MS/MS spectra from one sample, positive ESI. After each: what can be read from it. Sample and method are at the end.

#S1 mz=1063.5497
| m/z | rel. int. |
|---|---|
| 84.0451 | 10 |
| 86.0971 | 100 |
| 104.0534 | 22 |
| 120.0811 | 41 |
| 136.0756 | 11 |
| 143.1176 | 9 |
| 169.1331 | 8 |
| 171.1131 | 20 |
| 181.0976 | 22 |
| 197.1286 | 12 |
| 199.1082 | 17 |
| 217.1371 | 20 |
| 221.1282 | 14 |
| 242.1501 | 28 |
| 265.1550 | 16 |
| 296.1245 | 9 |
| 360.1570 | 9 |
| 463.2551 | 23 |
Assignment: Small ions: 171.1131 C8H15N2O2+, 136.0756 C8H10NO+, 86.0971 C5H12N+, 84.0451 C4H6NO+. No formula scored well. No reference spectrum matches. Elutes at 6.2 min.

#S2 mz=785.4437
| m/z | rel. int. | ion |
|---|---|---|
| 84.0450 | 12 | C4H6NO+ |
| 84.0813 | 11 | C5H10N+ |
| 86.0970 | 73 | C5H12N+ |
| 101.0717 | 6 | C4H9N2O+ |
| 110.0717 | 6 | C5H8N3+ |
| 120.0811 | 19 |  |
| 129.1022 | 12 |  |
| 136.0757 | 9 | C8H10NO+ |
| 245.1120 | 7 |  |
| 317.1492 | 7 |  |
| 430.2320 | 12 |  |
| 446.1888 | 10 | C17H28N5O9+ |
| 543.3170 | 11 |  |
| 559.2744 | 10 |  |
| 656.4006 | 11 | C33H55N5NaO7+ |
| 672.3573 | 21 | C32H51N5NaO9+ |
| 767.4343 | 7 | C38H60N6NaO9+ (H2O lost) |
| 785.4451 | 100 | C38H62N6NaO10+ (precursor) |
Assignment: Likely formula C38H62N6O10 ([M+Na]+, ion C38H62N6NaO10+). This ion alone may not settle the call. Confidence 0.78. Elutes at 6.7 min.

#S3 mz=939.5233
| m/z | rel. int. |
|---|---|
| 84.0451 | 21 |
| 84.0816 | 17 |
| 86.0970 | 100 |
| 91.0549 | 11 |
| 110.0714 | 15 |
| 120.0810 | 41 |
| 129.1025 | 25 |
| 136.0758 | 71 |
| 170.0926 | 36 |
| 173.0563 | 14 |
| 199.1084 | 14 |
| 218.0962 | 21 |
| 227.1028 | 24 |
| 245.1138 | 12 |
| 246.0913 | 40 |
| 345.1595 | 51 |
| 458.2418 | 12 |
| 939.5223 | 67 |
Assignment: Small ions: 173.0563 C6H9N2O4+, 170.0926 C7H12N3O2+, 136.0758 C8H10NO+, 110.0714 C5H8N3+, 91.0549 C7H7+, 86.0970 C5H12N+, 84.0451 C4H6NO+. No formula scored well. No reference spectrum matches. Elutes at 6.8 min.

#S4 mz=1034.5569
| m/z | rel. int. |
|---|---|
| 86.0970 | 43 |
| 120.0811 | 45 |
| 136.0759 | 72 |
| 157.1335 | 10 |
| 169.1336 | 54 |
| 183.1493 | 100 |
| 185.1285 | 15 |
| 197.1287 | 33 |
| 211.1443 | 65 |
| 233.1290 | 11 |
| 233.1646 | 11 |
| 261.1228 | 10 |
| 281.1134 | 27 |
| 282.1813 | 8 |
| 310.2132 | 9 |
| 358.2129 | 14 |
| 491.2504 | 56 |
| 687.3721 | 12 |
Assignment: Small ions: 169.1336 C9H17N2O+, 157.1335 C8H17N2O+, 136.0759 C8H10NO+, 86.0970 C5H12N+. No formula scored well. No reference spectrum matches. Elutes at 6.2 min.

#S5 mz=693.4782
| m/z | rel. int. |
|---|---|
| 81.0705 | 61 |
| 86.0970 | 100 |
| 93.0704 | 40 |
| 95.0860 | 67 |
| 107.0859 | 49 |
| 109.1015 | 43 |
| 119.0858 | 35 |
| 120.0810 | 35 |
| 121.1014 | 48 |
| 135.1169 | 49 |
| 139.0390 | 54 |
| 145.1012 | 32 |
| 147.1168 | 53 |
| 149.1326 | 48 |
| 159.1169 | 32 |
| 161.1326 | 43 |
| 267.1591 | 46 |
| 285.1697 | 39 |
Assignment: Small ions: 161.1326 C12H17+, 159.1169 C12H15+, 149.1326 C11H17+, 147.1168 C11H15+, 145.1012 C11H13+, 139.0390 C7H7O3+, 135.1169 C10H15+, 121.1014 C9H13+, 119.0858 C9H11+, 109.1015 C8H13+, 107.0859 C8H11+, 95.0860 C7H11+, 93.0704 C7H9+, 86.0970 C5H12N+, 81.0705 C6H9+. Candidate ion formulas, none certain: C37H65N4O8+ (score 0.27, explains 100%). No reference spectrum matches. Elutes at 6.6 min.

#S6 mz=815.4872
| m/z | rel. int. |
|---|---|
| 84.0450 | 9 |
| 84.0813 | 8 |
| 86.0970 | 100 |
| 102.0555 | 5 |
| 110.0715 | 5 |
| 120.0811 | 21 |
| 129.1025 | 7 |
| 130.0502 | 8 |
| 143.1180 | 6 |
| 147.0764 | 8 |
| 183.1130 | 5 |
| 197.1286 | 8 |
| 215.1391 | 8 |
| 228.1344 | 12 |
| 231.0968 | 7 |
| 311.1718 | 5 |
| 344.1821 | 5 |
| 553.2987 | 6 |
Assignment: Small ions: 147.0764 C5H11N2O3+, 143.1180 C7H15N2O+, 130.0502 C5H8NO3+, 110.0715 C5H8N3+, 86.0970 C5H12N+, 84.0813 C5H10N+, 84.0450 C4H6NO+. No formula scored well. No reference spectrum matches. Elutes at 6.5 min.

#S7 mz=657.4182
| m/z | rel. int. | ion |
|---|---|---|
| 84.0451 | 12 | C4H6NO+ |
| 84.0814 | 8 | C5H10N+ |
| 86.0971 | 100 | C5H12N+ |
| 102.0555 | 19 | C4H8NO2+ |
| 120.0811 | 14 |  |
| 129.1024 | 8 |  |
| 143.1181 | 75 | C7H15N2O+ |
| 157.1337 | 8 | C8H17N2O+ |
| 171.1130 | 59 | C8H15N2O2+ |
| 199.1807 | 12 | C11H23N2O+ |
| 211.1804 | 9 | C12H23N2O+ |
| 215.1395 | 13 | C10H19N2O3+ |
| 227.1757 | 11 | C12H23N2O2+ |
| 243.1341 | 10 | C11H19N2O4+ |
| 300.1557 | 36 | C13H22N3O5+ |
| 413.2392 | 24 | C19H33N4O6+ |
| 498.3289 | 10 | C24H44N5O6+ |
| 526.3238 | 11 | C25H44N5O7+ |
Assignment: Likely formula C31H56N6O9 ([M+H]+, ion C31H57N6O9+). This scan alone may not settle the call. Confidence 0.87. Elutes at 6.4 min.

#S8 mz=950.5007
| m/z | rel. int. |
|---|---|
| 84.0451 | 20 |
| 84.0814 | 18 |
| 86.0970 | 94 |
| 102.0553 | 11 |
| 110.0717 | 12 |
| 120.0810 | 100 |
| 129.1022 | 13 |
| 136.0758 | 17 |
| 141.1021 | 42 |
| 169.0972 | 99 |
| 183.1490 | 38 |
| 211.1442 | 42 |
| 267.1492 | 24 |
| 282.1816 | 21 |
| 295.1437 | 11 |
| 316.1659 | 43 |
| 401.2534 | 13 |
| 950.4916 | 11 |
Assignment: Small ions: 169.0972 C8H13N2O2+, 141.1021 C7H13N2O+, 136.0758 C8H10NO+, 110.0717 C5H8N3+, 102.0553 C4H8NO2+, 86.0970 C5H12N+, 84.0814 C5H10N+, 84.0451 C4H6NO+. No formula scored well. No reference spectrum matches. Elutes at 6.5 min.

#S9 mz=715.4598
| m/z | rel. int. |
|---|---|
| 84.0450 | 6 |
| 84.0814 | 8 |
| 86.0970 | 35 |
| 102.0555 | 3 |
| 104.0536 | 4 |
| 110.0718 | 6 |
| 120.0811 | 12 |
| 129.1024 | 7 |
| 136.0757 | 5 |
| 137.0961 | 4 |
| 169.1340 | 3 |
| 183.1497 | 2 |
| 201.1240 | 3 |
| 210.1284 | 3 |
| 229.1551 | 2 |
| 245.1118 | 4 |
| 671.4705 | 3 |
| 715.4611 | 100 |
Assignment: Small ions: 169.1340 C9H17N2O+, 137.0961 C9H13O+, 136.0757 C8H10NO+, 110.0718 C5H8N3+, 102.0555 C4H8NO2+, 86.0970 C5H12N+, 84.0814 C5H10N+, 84.0450 C4H6NO+. Candidate ion formulas, none certain: C34H63N6O10+ (score 0.10, explains 89%). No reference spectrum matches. Elutes at 6.6 min.

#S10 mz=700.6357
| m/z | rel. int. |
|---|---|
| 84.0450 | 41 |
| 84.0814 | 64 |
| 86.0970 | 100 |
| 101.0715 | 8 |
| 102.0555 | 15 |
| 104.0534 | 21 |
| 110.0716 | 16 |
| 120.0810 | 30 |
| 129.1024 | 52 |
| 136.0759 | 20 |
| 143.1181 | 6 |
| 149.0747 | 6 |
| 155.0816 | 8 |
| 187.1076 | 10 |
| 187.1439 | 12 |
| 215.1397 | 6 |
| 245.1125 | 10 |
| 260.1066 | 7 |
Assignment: Small ions: 155.0816 C7H11N2O2+, 143.1181 C7H15N2O+, 136.0759 C8H10NO+, 110.0716 C5H8N3+, 102.0555 C4H8NO2+, 101.0715 C4H9N2O+, 86.0970 C5H12N+, 84.0814 C5H10N+, 84.0450 C4H6NO+. No formula scored well. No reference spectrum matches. Elutes at 6.6 min.

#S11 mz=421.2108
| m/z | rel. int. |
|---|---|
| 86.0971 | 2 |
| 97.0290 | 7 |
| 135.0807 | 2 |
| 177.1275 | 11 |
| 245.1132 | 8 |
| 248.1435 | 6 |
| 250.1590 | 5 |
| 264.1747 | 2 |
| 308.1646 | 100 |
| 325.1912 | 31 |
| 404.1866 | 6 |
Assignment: Candidate ion formulas, none certain: C17H33N4O6S+ (score 0.57, explains 97%); C25H29N2O4+ (score 0.36, explains 91%). Top candidate: [M+H]+ of C17H32N4O6S. Under C17H33N4O6S+: fragments: 404.1866 C17H30N3O6S+, 325.1912 C12H29N4O4S+, 308.1646 C12H26N3O4S+, 250.1590 C10H24N3O2S+, 248.1435 C10H22N3O2S+, 245.1132 C10H17N2O5+, 177.1275 C12H17O+, 97.0290 C5H5O2+. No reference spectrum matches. Elutes at 6.8 min.

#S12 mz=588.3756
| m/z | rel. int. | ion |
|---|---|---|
| 84.0451 | 11 | C4H6NO+ |
| 84.0814 | 14 | C5H10N+ |
| 86.0970 | 100 | C5H12N+ |
| 120.0811 | 63 |  |
| 136.0758 | 11 | C8H10NO+ |
| 169.1336 | 45 | C9H17N2O+ |
| 183.1493 | 19 | C10H19N2O+ |
| 197.1286 | 47 | C10H17N2O2+ |
| 211.1448 | 20 | C11H19N2O2+ |
| 217.1337 | 53 | C13H17N2O+ |
| 233.1651 | 19 | C14H21N2O+ |
| 245.1306 | 51 |  |
| 261.1599 | 11 | C15H21N2O2+ |
| 344.1975 | 31 | C19H26N3O3+ |
| 358.2127 | 22 | C20H28N3O3+ |
| 457.2813 | 16 | C25H37N4O4+ |
| 489.3075 | 11 | C26H41N4O5+ (C5H9NO lost) |
| 588.3775 | 30 | C31H50N5O6+ (precursor) |
Assignment: [M+H]+ of C31H49N5O6; a weak lead is CCC(C)C(NC(=O)C1CCCN1C(=O)C(N)Cc1ccccc1)C(=O)NC(CC(C)C)C(=O)NC(C(=O)O)C(C)C or something close to it. Likely class: Polypeptides. Confidence 0.51. Elutes at 6.4 min.

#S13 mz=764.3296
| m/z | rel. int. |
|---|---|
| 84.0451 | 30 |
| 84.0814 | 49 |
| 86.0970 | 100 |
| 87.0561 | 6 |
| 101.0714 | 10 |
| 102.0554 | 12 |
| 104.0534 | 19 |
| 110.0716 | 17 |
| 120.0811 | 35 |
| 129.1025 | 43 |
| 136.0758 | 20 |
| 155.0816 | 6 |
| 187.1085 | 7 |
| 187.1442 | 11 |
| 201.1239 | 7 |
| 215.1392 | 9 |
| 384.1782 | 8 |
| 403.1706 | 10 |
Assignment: Small ions: 155.0816 C7H11N2O2+, 136.0758 C8H10NO+, 110.0716 C5H8N3+, 102.0554 C4H8NO2+, 101.0714 C4H9N2O+, 86.0970 C5H12N+, 84.0814 C5H10N+, 84.0451 C4H6NO+. No formula scored well. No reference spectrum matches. Elutes at 6.5 min.

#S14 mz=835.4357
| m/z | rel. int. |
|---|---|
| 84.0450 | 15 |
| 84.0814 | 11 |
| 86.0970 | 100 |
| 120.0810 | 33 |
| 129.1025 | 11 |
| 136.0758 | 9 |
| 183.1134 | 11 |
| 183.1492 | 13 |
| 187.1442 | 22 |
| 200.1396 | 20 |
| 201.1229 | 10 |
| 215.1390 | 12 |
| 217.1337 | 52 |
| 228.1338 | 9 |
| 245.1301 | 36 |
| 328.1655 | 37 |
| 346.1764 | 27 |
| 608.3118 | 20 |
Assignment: Small ions: 136.0758 C8H10NO+, 86.0970 C5H12N+, 84.0814 C5H10N+, 84.0450 C4H6NO+. No formula scored well. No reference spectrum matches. Elutes at 6.3 min.

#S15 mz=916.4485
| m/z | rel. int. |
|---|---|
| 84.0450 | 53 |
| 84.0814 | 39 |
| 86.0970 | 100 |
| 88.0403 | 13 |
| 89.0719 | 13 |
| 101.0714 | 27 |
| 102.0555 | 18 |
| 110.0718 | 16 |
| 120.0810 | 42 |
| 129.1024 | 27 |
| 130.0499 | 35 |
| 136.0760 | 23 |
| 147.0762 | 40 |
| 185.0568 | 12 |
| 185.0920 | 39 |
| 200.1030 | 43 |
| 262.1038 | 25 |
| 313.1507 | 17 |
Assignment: Small ions: 147.0762 C5H11N2O3+, 136.0760 C8H10NO+, 130.0499 C5H8NO3+, 110.0718 C5H8N3+, 102.0555 C4H8NO2+, 101.0714 C4H9N2O+, 86.0970 C5H12N+, 84.0814 C5H10N+, 84.0450 C4H6NO+. No formula scored well. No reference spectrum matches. Elutes at 6.6 min.

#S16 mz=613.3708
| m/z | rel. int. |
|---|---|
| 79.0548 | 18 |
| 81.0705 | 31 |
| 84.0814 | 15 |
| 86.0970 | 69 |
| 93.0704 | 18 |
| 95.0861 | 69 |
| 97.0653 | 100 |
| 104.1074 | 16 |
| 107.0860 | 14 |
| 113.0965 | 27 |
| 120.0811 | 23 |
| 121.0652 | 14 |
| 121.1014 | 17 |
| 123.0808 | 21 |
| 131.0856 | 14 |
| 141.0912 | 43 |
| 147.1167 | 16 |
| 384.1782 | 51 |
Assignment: Small ions: 147.1167 C11H15+, 141.0912 C8H13O2+, 131.0856 C10H11+, 123.0808 C8H11O+, 121.1014 C9H13+, 121.0652 C8H9O+, 113.0965 C7H13O+, 107.0860 C8H11+, 104.1074 C5H14NO+, 97.0653 C6H9O+, 95.0861 C7H11+, 93.0704 C7H9+, 86.0970 C5H12N+, 84.0814 C5H10N+, 81.0705 C6H9+, 79.0548 C6H7+. No formula scored well. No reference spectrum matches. Elutes at 6.5 min.

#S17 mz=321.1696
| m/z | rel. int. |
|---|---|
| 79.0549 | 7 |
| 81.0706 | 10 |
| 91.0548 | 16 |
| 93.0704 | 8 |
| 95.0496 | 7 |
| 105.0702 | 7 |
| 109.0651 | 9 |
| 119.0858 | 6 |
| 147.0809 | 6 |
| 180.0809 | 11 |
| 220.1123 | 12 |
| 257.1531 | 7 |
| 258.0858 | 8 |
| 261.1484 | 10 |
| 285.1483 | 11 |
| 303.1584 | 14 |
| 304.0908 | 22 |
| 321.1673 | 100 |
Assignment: Precursor loses 2 H2O to 285.1483, C2H4O2 to 261.1484. Small ions: 119.0858 C9H11+, 109.0651 C7H9O+, 105.0702 C8H9+, 95.0496 C6H7O+, 93.0704 C7H9+, 91.0548 C7H7+, 81.0706 C6H9+, 79.0549 C6H7+. No formula scored well. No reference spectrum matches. Elutes at 6.8 min.

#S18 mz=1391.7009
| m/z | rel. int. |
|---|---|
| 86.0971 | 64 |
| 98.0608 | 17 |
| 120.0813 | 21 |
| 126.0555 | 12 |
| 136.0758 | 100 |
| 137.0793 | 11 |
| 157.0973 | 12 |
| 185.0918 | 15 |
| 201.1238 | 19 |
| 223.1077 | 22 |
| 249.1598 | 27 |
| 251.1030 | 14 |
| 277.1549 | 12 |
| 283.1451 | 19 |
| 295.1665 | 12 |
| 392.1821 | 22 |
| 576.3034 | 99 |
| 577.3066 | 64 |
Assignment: Small ions: 157.0973 C7H13N2O2+, 136.0758 C8H10NO+, 126.0555 C6H8NO2+, 98.0608 C5H8NO+, 86.0971 C5H12N+. No formula scored well. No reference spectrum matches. Elutes at 6.8 min.

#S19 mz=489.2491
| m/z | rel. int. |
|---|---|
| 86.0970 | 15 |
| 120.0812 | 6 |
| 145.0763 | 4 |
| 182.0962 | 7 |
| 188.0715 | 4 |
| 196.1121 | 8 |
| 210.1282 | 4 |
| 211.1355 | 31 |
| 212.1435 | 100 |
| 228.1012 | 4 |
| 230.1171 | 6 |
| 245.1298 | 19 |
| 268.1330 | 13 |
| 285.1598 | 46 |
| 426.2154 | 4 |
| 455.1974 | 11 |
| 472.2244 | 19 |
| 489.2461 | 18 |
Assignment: Precursor loses NH3 to 472.2244. Candidate ion formulas, none certain: C28H33N4O4+ (score 0.73, explains 90%). Under C28H33N4O4+: peaks explained: 472.2244 C28H30N3O4+, 285.1598 C17H21N2O2+, 268.1330 C17H18NO2+, 245.1298 C14H17N2O2+, 230.1171 C14H16NO2+, 212.1435 C15H18N+, 210.1282 C15H16N+, 196.1121 C14H14N+, 188.0715 C11H10NO2+, 182.0962 C13H12N+, 145.0763 C9H9N2+, 86.0970 C5H12N+. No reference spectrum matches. Elutes at 6.9 min.

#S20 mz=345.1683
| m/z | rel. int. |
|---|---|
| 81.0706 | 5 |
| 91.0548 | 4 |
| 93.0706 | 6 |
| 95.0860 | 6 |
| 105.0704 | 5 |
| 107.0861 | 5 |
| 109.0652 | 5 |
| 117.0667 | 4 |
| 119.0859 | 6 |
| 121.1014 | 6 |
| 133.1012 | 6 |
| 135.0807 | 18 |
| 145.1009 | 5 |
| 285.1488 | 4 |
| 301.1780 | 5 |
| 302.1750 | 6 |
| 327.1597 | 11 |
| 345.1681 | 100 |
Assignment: Precursor loses H2O to 327.1597, C2H4O2 to 285.1488. Candidate ion formulas, none certain: C20H25O5+ (score 0.85, explains 86%). Under C20H25O5+: fragments: 327.1597 C20H23O4+, 285.1488 C18H21O3+, 145.1009 C11H13+, 135.0807 C9H11O+, 133.1012 C10H13+, 121.1014 C9H13+, 119.0859 C9H11+, 109.0652 C7H9O+, 107.0861 C8H11+, 105.0704 C8H9+, 95.0860 C7H11+, 93.0706 C7H9+, 91.0548 C7H7+, 81.0706 C6H9+. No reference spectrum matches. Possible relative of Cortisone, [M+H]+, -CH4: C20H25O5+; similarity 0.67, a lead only. Elutes at 6.8 min.

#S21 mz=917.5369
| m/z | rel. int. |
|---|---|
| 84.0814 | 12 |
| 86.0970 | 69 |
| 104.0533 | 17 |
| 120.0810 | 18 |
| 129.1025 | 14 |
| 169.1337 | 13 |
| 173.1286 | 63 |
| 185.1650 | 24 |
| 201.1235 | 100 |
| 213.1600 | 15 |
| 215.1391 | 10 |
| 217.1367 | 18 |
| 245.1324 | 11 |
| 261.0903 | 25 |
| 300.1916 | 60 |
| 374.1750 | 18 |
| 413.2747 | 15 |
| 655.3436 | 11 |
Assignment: Small ions: 173.1286 C8H17N2O2+, 169.1337 C9H17N2O+, 86.0970 C5H12N+, 84.0814 C5H10N+. No formula scored well. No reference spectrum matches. Elutes at 6.8 min.

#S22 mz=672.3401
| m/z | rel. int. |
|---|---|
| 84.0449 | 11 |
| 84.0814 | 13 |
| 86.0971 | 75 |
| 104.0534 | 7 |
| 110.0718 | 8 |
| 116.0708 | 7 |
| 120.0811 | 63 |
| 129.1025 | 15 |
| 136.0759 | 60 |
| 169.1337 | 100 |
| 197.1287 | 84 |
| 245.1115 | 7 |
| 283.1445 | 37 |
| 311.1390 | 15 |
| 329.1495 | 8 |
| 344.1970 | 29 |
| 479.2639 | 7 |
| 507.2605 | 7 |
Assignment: Small ions: 169.1337 C9H17N2O+, 136.0759 C8H10NO+, 116.0708 C5H10NO2+, 110.0718 C5H8N3+, 86.0971 C5H12N+, 84.0814 C5H10N+, 84.0449 C4H6NO+. No formula scored well. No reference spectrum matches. Elutes at 6.2 min.

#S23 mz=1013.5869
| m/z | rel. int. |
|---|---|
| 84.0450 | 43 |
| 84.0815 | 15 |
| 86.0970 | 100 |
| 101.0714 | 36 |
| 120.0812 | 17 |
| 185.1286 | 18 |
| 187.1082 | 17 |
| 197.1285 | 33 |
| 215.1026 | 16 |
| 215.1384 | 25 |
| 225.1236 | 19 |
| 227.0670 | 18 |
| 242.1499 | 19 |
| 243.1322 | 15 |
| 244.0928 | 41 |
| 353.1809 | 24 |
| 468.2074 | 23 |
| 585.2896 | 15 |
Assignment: Small ions: 101.0714 C4H9N2O+, 86.0970 C5H12N+, 84.0815 C5H10N+, 84.0450 C4H6NO+. No formula scored well. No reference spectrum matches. Elutes at 6.4 min.

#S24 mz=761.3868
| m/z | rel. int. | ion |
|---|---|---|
| 84.0451 | 9 | C4H6NO+ |
| 84.0814 | 20 | C5H10N+ |
| 86.0970 | 54 | C5H12N+ |
| 120.0811 | 82 |  |
| 129.1026 | 12 |  |
| 136.0759 | 80 | C8H10NO+ |
| 155.0816 | 6 | C7H11N2O2+ |
| 183.1488 | 8 | C10H19N2O+ |
| 207.1129 | 100 | C11H15N2O2+ |
| 219.1493 | 15 | C13H19N2O+ |
| 235.1078 | 83 | C12H15N2O3+ |
| 247.1441 | 11 | C14H19N2O2+ |
| 281.1494 | 14 | C14H21N2O4+ |
| 283.1443 | 35 | C17H19N2O2+ |
| 289.1552 | 8 | C16H21N2O3+ |
| 311.1389 | 17 | C18H19N2O3+ |
| 334.1762 | 47 | C17H24N3O4+ |
| 481.2427 | 6 |  |
Assignment: Likely formula C40H52N6O9 ([M+H]+, ion C40H53N6O9+). Confidence 0.76. Elutes at 6.3 min.
Structure candidates for C40H52N6O9 [M+H]+, most likely first: CC(C)CC(NC(=O)C(Cc1ccccc1)NC(=O)C(N)Cc1ccc(O)cc1)C(=O)NC(C(=O)NCC(=O)NC(Cc1ccc(O)cc1)C(=O)O)C(C)C (in silico), p=0.05 | CC(NC(=O)C(NC(=O)C(Cc1ccc(O)cc1)NC(=O)C(Cc1ccccc1)NC(=O)C(NC(=O)C(N)Cc1ccc(O)cc1)C(C)C)C(C)C)C(=O)O, p=0.05 | something else, p=0.90

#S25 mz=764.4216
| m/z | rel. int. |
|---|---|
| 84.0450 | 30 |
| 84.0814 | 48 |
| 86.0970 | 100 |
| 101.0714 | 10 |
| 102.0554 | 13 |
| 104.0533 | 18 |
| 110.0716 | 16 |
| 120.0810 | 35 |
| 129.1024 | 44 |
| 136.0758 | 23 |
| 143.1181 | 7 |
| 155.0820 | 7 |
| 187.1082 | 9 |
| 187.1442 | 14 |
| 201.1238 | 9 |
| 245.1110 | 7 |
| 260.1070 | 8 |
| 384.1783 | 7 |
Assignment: Small ions: 155.0820 C7H11N2O2+, 143.1181 C7H15N2O+, 136.0758 C8H10NO+, 110.0716 C5H8N3+, 102.0554 C4H8NO2+, 101.0714 C4H9N2O+, 86.0970 C5H12N+, 84.0814 C5H10N+, 84.0450 C4H6NO+. No formula scored well. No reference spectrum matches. Elutes at 6.6 min.

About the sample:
Species named by the depositors: Lingulodinium
Mass spectrometer: Q Exactive
Sample metadata: setting: coastal pier, red tide bloom; method: positive mode; material: seawater dissolved organic matter (PPL extracted)
Dataset: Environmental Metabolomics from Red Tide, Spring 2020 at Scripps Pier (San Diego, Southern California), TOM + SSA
